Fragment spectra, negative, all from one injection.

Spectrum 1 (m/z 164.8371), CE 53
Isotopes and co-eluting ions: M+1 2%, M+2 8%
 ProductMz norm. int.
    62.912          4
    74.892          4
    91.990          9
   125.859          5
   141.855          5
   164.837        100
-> Reads as inorganic or metal-containing ion. (p = 0.65). Elutes at 8.9 min.

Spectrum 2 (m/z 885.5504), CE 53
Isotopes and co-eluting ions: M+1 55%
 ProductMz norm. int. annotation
    78.959        100     O3P-
    84.073          3
    91.990         21
    96.971          7   H2O4P-
   225.985          3
   241.012          4
   283.264          6 C18H35O2-
   516.002          3
   780.094          3
   885.552         17 C47H82O13P- (precursor)
-> Likely the lipid PI 38:4 (C47H83O13P, [M-H]-). (p = 0.80). Elutes at 6.6 min.

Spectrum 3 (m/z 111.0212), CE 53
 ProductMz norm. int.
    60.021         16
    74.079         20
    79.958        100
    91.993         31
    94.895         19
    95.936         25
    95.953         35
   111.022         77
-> Reads as inorganic or metal-containing ion. (p = 0.65). Elutes at 2.9 min.

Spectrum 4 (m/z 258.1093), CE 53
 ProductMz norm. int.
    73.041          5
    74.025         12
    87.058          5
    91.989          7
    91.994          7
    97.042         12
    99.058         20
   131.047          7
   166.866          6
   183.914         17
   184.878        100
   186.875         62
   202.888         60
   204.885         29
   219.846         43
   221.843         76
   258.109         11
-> Fragments with one fitting formula: 74.025 C2H4NO2-, 73.041 C2H5N2O-. The spectrum may be mixed. Elutes at 9.5 min.

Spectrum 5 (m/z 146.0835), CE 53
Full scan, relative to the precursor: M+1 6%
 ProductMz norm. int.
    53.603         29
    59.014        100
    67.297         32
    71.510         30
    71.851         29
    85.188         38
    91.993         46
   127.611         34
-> Tentative composition C6H12NO3-. Some main peaks are unassigned, so the spectrum may be mixed. Elutes at 9.3 min.

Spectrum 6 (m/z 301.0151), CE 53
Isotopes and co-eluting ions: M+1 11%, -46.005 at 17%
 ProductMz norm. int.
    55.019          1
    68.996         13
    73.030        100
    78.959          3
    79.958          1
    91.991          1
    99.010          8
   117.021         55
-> Candidate ion formulas, none certain: C9H7FN4O5P- (84% of fragment height). Fragments with one fitting formula: 73.030 C3H5O2-. Elutes at 1.9 min.

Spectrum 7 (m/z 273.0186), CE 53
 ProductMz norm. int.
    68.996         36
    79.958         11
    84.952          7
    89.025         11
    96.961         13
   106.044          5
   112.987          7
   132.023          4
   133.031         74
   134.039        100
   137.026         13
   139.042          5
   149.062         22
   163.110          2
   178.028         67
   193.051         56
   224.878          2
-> Mass differences fit HPO3 to 193.051. Fragments with one fitting formula: 89.025 C3H5O3-. The spectrum may be mixed. Elutes at 2.7 min.

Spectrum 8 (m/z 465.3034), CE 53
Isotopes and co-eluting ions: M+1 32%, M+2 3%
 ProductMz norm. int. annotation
    79.958         19
    80.966          1
    96.961        100    HO4S-
   465.305         13 C27H45O4S- (precursor)
-> Likely cholesterol sulfate, CC(C)CCCC(C)C1CCC2C3CC=C4CC(OS(=O)(=O)O)CCC4(C)C3CCC12C or a close isomer (C27H46O4S, [M-H]-). This scan alone may not settle the call. (p = 0.79). Elutes at 1.5 min.
Possible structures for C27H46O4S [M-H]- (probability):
  46% cholesterol sulfate, CC(C)CCCC(C)C1CCC2C3CC=C4CC(OS(=O)(=O)O)CCC4(C)C3CCC12C
  54% none of these

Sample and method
MS platform: Thermo Q Exactive Orbitrap
Preparation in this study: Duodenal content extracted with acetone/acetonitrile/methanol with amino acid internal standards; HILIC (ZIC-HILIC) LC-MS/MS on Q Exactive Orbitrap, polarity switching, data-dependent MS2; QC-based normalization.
Sample: run type: pooled QC; chromatography: HILIC; Merck SeQuant ZIC-HILIC (150 x 2.1 mm, 5 µm); sample source: Quality Control; material: Duodenum; treatment group: Quality Control
Dataset: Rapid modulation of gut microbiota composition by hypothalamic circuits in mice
